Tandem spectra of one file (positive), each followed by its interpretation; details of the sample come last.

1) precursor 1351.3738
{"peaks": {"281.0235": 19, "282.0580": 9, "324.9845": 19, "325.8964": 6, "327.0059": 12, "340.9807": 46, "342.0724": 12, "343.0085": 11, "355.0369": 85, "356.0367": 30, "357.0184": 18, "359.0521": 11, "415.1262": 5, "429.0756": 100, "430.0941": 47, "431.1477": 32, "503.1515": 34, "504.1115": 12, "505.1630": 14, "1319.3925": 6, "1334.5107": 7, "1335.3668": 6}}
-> Reads as siloxane background ion. This scan alone may not settle the call. Retention time: 70.6 min.

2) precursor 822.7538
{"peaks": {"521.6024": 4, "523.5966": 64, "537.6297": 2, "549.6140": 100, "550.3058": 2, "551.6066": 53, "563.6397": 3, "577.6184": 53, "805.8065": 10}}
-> Ion formula C51H100NO6+; adduct and structure open. This scan alone may not settle the call. Retention time: 70.7 min.

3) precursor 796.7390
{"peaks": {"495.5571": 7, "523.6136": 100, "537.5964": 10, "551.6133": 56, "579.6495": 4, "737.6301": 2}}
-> Tentative composition C49H98NO6+. This scan alone may not settle the call. Retention time: 70.7 min.

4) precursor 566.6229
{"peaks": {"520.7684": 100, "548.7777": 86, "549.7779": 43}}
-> Ion formula C38H80NO+; adduct and structure open. This scan alone may not settle the call. Retention time: 70.8 min.

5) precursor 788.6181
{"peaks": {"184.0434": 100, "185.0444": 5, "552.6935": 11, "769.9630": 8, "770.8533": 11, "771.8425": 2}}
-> Tentative composition C44H87NO8P+. Retention time: 70.9 min.

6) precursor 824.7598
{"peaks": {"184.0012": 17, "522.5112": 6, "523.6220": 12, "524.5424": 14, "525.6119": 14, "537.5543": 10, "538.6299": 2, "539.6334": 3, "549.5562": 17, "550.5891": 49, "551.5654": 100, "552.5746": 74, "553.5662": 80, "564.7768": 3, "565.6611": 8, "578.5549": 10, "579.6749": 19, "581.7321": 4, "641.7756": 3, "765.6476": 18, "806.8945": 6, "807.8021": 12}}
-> Tentative composition C51H100NO6+. What was isolated is the M+2 isotope of that ion. Retention time: 70.9 min.

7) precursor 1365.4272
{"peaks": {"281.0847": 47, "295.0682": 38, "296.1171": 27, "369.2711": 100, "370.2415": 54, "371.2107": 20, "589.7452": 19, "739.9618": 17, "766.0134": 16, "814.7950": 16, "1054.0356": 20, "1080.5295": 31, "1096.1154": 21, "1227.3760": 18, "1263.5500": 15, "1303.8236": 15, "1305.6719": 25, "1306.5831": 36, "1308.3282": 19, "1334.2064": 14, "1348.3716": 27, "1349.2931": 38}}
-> Reads as siloxane background ion. This scan alone may not settle the call. Retention time: 70.9 min.

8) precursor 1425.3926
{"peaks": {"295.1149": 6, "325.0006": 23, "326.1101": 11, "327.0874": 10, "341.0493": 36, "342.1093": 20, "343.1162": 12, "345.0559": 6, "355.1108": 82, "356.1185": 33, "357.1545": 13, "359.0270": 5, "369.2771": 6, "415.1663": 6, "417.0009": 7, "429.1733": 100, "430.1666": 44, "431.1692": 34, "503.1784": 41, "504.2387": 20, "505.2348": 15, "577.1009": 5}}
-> Reads as siloxane background ion. This scan alone may not settle the call. Retention time: 71.0 min.

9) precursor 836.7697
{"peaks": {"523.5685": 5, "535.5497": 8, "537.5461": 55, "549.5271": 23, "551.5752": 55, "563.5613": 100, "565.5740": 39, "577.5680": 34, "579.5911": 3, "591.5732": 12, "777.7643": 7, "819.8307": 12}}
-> Ion formula C52H102NO6+; adduct and structure open. This scan alone may not settle the call. Retention time: 71.1 min.
Fragment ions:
m/z 591.5732 C39H75O3+
m/z 551.5752 C37H75O2+

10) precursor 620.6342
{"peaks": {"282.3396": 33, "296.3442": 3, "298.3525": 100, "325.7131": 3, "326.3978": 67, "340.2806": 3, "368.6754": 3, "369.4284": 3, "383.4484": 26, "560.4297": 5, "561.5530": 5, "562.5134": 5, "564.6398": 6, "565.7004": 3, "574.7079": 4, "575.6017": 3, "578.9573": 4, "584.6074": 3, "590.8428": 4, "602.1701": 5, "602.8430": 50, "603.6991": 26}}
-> Ion formula C41H82NO2+; adduct and structure open. This scan alone may not settle the call. Retention time: 71.1 min.

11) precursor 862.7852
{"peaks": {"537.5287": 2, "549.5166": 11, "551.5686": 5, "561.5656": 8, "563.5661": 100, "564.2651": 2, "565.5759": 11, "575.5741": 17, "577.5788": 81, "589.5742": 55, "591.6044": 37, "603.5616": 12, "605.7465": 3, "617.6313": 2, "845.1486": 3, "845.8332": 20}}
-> Tentative composition C54H104NO6+. Retention time: 71.2 min.
Fragment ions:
m/z 603.5616 C39H73NO3+•
m/z 591.6044 C40H79O2+
m/z 575.5741 C39H75O2+

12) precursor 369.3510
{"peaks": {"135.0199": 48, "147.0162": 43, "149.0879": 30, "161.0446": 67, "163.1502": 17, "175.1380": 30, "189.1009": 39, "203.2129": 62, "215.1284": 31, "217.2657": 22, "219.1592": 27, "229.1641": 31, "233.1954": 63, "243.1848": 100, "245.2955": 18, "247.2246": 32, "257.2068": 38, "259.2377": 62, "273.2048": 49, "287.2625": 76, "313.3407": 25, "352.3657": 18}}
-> Ion formula C27H45+; adduct and structure open. This scan alone may not settle the call. Some main peaks are unassigned, so the spectrum may be mixed. Retention time: 71.5 min.

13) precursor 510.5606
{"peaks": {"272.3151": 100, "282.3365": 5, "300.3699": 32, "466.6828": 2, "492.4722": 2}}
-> Ion formula C34H72NO+; adduct and structure open. This scan alone may not settle the call. Some main peaks are unassigned, so the spectrum may be mixed. Retention time: 71.7 min.

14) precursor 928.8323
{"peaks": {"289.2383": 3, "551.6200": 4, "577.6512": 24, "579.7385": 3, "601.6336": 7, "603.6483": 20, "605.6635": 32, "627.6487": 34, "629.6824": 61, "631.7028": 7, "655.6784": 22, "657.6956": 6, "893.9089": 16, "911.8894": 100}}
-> Tentative composition C59H110NO6+. Retention time: 71.8 min.

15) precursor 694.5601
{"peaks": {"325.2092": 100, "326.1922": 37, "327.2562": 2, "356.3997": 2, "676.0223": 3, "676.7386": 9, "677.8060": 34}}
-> Tentative composition C47H74NaO2+. What was isolated is the M+1 isotope of that ion. Retention time: 71.8 min.

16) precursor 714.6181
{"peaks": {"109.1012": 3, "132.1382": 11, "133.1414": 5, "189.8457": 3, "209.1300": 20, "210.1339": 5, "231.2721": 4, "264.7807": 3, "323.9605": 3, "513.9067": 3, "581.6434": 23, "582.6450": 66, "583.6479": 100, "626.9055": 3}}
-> Tentative composition C49H80NO2+. Some main peaks are unassigned, so the spectrum may be mixed. Retention time: 71.9 min.

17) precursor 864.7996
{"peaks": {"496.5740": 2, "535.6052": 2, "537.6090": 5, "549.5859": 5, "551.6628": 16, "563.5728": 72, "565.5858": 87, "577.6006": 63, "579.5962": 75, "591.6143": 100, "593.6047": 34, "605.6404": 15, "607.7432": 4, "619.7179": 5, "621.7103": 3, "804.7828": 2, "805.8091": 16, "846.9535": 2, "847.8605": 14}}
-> Tentative composition C54H106NO6+. This scan alone may not settle the call. Retention time: 71.9 min.

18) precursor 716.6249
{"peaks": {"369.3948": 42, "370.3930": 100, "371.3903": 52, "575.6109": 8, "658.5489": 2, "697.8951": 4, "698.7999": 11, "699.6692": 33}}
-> Tentative composition C49H80NO2+. What was isolated is the M+2 isotope of that ion. Retention time: 72.0 min.

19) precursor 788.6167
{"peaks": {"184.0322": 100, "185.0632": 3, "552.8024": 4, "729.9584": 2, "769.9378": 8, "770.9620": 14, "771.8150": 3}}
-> Tentative composition C44H87NO8P+. Retention time: 72.1 min.

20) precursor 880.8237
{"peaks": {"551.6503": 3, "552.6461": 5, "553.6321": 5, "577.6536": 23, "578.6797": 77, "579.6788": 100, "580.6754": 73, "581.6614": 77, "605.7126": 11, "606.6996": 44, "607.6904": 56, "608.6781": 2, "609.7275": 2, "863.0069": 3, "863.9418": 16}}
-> Tentative composition C55H108NO6+. What was isolated is the M+2 isotope of that ion. Retention time: 72.2 min.

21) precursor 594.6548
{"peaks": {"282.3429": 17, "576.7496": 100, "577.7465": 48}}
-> Tentative composition C40H84NO+. Retention time: 72.2 min.

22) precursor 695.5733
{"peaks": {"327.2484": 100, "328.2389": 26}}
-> Ion formula C47H76NaO2+; adduct and structure open. This scan alone may not settle the call. Some main peaks are unassigned, so the spectrum may be mixed. Retention time: 72.3 min.

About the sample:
Source: Homo sapiens
MS platform: LTQ Orbitrap Velos
Run details: material: primary lung fibroblasts; method: lipidomics LC-MS/MS, positive mode, HSS T3, LTQ Orbitrap Velos; time: 24 h; treatment: mock infection (no virus)
Title: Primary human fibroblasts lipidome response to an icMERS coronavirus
